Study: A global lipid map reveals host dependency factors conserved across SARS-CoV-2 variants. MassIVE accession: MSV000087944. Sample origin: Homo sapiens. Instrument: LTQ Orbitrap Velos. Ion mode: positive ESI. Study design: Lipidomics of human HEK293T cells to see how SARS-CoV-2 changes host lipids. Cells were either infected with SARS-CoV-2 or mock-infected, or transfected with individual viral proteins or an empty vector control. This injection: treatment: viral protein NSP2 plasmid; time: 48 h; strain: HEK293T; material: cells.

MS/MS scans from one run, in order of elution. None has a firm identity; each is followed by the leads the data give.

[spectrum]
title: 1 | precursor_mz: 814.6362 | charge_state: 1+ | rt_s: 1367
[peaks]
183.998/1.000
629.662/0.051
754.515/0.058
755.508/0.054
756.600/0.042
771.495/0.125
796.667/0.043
Ion formula probably C46H89NO8P+. Much of the strong signal is not assigned to this ion.

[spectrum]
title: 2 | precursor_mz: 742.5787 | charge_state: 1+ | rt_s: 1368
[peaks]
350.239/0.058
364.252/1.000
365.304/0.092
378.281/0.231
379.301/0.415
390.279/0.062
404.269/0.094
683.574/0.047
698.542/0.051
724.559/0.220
Ion formula C42H81NO7P+; adduct and structure open. This scan alone may not settle the call.

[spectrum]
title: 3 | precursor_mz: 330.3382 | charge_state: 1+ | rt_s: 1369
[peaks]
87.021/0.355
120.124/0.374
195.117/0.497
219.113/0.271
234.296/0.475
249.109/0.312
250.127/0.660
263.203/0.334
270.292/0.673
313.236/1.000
Ion formula C20H44NO2+; adduct and structure open. Much of the strong signal is not assigned to this ion.

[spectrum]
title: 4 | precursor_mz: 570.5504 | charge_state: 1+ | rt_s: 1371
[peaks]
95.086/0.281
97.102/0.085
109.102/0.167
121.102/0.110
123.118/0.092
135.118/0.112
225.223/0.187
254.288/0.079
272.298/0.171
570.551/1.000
Ion formula probably C35H72NO4+. This scan alone may not settle the call. (p = 0.66).
Annotated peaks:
- 95.086 C7H11+
- 97.102 C7H13+
- 109.102 C8H13+
- 121.102 C9H13+
- 123.118 C9H15+
- 135.118 C10H15+
- 225.223 C15H29O+
- 570.551 C35H72NO4+ precursor

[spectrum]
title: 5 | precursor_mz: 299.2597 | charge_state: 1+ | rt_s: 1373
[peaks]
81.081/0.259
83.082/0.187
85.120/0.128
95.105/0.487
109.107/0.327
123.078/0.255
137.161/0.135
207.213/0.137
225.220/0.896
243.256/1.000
Ion formula probably C18H35O3+. This scan alone may not settle the call. Much of the strong signal is not assigned to this ion.

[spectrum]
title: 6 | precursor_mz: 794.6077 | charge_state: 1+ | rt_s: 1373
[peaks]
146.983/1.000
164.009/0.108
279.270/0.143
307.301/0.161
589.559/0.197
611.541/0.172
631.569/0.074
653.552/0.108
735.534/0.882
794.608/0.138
Tentatively the lipid PC O-36:2 (C44H86NO7P, [M+Na]+). (p = 0.65).
Annotated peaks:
- 146.983 C2H5NaO4P+
- 164.009 C2H8NNaO4P+
- 279.270 C19H35O+
- 307.301 C21H39O+
- 611.541 C39H72NaO3+ loss of C5H14NO4P
- 735.534 C41H77NaO7P+ loss of C3H9N
- 794.608 C44H86NNaO7P+ precursor

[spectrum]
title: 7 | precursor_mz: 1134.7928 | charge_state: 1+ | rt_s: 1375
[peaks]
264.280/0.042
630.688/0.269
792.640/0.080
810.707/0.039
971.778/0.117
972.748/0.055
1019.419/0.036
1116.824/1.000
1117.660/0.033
Ion formula probably C60H112NO18+. This scan alone may not settle the call.

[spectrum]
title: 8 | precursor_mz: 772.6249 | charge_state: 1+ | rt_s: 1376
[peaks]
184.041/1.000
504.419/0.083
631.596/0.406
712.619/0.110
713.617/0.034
Ion formula probably C44H87NO7P+.
Annotated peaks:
- 184.041 C11H6NO2+
- 504.419 C28H59NO4P+

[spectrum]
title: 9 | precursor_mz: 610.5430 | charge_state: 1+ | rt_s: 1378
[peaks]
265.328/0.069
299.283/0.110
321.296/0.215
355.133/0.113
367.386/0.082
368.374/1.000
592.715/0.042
Ion formula C37H72NO5+; adduct and structure open. This scan alone may not settle the call.

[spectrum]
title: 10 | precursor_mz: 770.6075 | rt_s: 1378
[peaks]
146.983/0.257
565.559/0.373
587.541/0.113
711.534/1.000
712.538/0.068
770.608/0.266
Ion C42H86NNaO7P+, likely [M+Na]+ of C42H86NO7P; structure open. (p = 0.87).
Annotated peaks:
- 146.983 C2H5NaO4P+
- 565.559 C37H73O3+
- 711.534 C39H77NaO7P+ loss of C3H9N
- 770.608 C42H86NNaO7P+ precursor

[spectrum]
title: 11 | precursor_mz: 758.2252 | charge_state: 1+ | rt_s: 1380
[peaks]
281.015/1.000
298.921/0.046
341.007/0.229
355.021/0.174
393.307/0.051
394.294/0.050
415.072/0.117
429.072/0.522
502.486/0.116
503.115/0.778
Reads as siloxane background ion. This scan alone may not settle the call. (p = 0.93)

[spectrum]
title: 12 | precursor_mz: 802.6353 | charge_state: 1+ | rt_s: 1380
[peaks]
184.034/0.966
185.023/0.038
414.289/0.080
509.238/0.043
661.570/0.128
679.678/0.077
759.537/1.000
Ion formula probably C45H89NO8P+.

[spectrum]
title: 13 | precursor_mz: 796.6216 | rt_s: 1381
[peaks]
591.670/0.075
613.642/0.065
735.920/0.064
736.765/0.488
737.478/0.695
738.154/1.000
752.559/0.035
Ion formula probably C44H88NNaO7P+. This scan alone may not settle the call. Much of the strong signal is not assigned to this ion.

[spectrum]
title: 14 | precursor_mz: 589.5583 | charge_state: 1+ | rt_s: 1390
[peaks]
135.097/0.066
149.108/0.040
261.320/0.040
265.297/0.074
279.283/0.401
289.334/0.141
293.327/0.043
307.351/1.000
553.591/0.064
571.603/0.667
Ion formula probably C39H73O3+. This scan alone may not settle the call. Much of the strong signal is not assigned to this ion.

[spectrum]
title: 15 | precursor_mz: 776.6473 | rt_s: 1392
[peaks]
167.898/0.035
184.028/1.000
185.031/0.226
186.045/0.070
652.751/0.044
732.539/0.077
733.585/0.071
Ion formula probably C44H89NO7P+. The selected precursor is its M+2 isotope peak.
